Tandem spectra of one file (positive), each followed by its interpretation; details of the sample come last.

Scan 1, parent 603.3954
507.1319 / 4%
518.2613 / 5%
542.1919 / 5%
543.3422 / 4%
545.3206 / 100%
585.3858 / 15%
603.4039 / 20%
Precursor loses H2O to 585.3858. Tentative formulas, best first: C29H55N4O9+ (42% of fragment height). Eluted at 1251 s.

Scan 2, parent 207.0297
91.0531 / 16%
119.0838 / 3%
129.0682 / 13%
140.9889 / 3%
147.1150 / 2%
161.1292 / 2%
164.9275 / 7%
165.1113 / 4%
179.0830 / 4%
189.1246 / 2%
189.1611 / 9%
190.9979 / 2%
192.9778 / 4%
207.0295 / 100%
No annotation. Eluted at 495 s.

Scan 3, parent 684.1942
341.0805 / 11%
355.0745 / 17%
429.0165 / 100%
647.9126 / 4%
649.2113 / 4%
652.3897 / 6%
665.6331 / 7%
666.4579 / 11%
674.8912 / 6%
Reads as siloxane background ion. This scan alone may not settle the call. Eluted at 156 s.

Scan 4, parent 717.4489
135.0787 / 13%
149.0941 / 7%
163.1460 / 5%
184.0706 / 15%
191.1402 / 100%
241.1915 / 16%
Tentative formulas, best first: C46H62NaO5+ (97% of fragment height). Eluted at 1843 s.

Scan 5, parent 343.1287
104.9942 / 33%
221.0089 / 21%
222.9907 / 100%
Best ion formula, uncertain: C18H19N2O5+. This scan alone may not settle the call. Much of the strong signal is not assigned to this ion. Eluted at 607 s.

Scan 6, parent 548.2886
184.0051 / 14%
207.9786 / 14%
443.2359 / 100% <C31H32NaO+ (loss of C2H7N3O2)>
444.2652 / 5%
461.2723 / 79% <C33H35NO+•>
513.3082 / 16%
530.2936 / 77%
531.3380 / 11%
Best ion formula, uncertain: C33H39N3NaO3+. Another ion of the same compound would help confirm this. Eluted at 1233 s.

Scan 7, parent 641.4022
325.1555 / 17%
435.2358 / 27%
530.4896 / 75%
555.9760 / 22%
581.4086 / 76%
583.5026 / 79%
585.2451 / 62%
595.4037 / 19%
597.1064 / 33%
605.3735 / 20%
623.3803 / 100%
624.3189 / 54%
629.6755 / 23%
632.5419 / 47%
Best ion formula, uncertain: C36H58NaO8+. This scan alone may not settle the call. Much of the strong signal is not assigned to this ion. Eluted at 1341 s.

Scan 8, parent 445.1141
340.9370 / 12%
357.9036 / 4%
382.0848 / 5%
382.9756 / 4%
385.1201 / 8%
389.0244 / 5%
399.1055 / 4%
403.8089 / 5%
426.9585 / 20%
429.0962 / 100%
Tentative formulas, best first: C23H17N4O6+ (29% of fragment height). Eluted at 48 s.

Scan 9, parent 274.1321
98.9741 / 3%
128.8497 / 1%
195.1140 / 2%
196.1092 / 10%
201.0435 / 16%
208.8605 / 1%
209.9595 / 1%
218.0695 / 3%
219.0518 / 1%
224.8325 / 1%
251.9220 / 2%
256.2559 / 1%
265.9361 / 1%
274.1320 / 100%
Precursor loses C4H8 to 218.0695. Tentative formulas, best first: C12H21ClN3O2+ (54% of fragment height). Eluted at 452 s.

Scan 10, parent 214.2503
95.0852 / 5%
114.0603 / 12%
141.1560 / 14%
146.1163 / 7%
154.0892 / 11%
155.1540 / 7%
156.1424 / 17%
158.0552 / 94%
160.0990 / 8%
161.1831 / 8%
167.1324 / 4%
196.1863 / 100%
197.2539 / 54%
Not annotated. Eluted at 1244 s.

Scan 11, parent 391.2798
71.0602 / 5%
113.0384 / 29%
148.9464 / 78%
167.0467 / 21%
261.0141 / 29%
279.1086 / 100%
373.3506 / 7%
Low-mass fragments fit 113.0384 C9H5+, 71.0602 C3H7N2+. Eluted at 1834 s.

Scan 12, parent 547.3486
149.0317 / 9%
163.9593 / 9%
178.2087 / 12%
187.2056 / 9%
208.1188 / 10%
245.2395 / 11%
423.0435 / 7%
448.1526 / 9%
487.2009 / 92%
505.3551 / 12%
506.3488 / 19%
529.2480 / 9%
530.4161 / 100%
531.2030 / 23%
Best ion formula, uncertain: C25H53N2NaO7P+. Another ion of the same compound would help confirm this. Eluted at 961 s.

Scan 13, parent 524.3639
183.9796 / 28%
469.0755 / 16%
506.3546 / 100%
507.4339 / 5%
Precursor loses H2O to 506.3546. Tentative formulas, best first: C26H56NO5P2+ (57% of fragment height). Eluted at 1498 s.

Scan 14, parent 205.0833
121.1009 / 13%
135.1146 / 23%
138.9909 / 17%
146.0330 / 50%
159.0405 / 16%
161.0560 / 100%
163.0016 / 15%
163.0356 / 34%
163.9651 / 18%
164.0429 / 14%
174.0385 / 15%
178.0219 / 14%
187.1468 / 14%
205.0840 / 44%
Precursor loses C3H6 to 163.0356, C2H6O to 159.0405. Low-mass fragments fit 121.1009 C9H13+. Eluted at 51 s.

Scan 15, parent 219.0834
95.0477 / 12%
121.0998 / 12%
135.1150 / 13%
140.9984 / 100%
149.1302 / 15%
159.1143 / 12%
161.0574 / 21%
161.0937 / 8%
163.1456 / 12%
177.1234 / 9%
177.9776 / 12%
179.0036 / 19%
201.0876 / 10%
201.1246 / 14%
Unassigned. Eluted at 298 s.

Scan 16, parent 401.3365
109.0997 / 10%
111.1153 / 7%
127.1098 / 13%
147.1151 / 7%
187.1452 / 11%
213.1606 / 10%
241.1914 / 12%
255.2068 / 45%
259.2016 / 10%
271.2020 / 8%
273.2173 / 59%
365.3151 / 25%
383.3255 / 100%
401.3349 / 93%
Precursor loses H2O to 383.3255, 2 H2O to 365.3151. Tentative formulas, best first: C22H45N2O4+ (59% of fragment height). If right, neutral C22H44N2O4, [M+H]+. Under C22H45N2O4+: peaks explained: 383.3255 C22H43N2O3+, 365.3151 C22H41N2O2+, 273.2173 C14H29N2O3+, 271.2020 C14H27N2O3+, 259.2016 C13H27N2O3+, 255.2068 C14H27N2O2+, 241.1914 C13H25N2O2+, 213.1606 C11H21N2O2+. Eluted at 1483 s.

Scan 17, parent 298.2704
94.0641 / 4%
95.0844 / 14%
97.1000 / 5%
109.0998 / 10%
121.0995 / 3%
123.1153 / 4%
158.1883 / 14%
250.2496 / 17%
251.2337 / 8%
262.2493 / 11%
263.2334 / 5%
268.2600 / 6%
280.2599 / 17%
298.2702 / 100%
Precursor loses H2O to 280.2599, CH2O to 268.2600, H2O + NH3 to 263.2334, 2 H2O to 262.2493. Eluted at 1289 s.

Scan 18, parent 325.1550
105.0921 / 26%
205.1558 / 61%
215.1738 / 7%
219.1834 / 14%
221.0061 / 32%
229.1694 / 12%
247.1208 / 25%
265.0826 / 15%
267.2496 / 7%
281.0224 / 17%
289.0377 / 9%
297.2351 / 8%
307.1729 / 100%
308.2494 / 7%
Best ion formula, uncertain: C19H21N2O3+. Much of the strong signal is not assigned to this ion. Eluted at 777 s.

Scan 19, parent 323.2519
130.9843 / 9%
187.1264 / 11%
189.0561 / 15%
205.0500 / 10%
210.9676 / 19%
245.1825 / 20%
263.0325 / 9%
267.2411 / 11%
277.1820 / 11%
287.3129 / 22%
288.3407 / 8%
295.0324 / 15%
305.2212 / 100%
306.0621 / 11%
Unknown. Eluted at 1557 s.

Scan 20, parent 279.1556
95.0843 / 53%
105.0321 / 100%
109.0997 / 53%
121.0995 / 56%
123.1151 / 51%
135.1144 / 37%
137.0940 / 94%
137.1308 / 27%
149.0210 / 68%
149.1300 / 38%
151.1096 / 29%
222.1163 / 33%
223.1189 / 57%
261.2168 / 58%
Not annotated. Eluted at 650 s.

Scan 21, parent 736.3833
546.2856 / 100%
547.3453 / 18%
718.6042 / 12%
Tentative formulas, best first: C45H54NO8+ (54% of fragment height). Eluted at 1550 s.

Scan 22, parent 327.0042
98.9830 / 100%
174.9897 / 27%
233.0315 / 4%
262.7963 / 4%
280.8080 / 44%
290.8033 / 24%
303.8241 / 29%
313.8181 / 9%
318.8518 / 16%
Reads as inorganic or metal-containing ion. Eluted at 105 s.

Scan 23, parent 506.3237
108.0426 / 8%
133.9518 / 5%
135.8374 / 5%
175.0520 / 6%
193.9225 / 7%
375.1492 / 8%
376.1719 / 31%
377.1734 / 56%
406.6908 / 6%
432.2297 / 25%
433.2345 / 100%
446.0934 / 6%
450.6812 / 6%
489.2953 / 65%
Precursor loses NH3 to 489.2953. Tentative formulas, best first: C25H49NO7P+ (52% of fragment height). Under C25H49NO7P+: peaks explained: 489.2953 C25H46O7P+, 433.2345 C21H38O7P+, 377.1734 C17H30O7P+, 175.0520 C7H12O3P+. Eluted at 927 s.

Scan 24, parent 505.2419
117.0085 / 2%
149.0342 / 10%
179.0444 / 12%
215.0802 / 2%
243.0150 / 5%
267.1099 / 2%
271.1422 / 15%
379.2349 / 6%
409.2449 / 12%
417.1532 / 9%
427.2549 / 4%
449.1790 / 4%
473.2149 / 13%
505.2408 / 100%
Precursor loses CH4O to 473.2149, C4H8 to 449.1790. Eluted at 1619 s.

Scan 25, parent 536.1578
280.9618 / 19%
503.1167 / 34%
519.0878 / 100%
Reads as siloxane background ion. This scan alone may not settle the call. Eluted at 224 s.

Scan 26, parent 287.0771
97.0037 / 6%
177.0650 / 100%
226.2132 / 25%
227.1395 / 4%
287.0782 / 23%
Tentative formulas, best first: C13H11N4O4+ (58% of fragment height). Eluted at 683 s.

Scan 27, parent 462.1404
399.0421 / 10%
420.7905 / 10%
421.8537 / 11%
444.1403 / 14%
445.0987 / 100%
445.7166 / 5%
Tentative formulas, best first: C22H24NO10+ (27% of fragment height). Eluted at 35 s.

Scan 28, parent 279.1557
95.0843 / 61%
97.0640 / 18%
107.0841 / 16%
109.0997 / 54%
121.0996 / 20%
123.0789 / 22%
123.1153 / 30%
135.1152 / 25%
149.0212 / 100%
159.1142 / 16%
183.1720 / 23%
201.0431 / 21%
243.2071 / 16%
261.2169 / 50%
Unknown. Eluted at 1096 s.

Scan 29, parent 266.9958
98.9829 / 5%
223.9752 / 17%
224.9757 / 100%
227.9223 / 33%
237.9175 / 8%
Reads as inorganic or metal-containing ion. Eluted at 1033 s.

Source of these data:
Species: Homo sapiens
Acquired on: LTQ Orbitrap Velos
Study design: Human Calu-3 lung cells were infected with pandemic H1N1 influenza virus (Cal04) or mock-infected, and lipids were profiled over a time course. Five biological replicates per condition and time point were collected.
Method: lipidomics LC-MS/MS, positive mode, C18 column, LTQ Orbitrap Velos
Strain: Calu-3
Material: cultured lung cells, lipid extract
Extract: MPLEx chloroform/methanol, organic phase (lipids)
Time: 24 h
Treatment: mock infection
Title: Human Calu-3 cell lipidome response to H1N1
Keywords: omics, lipidomics, H7N9
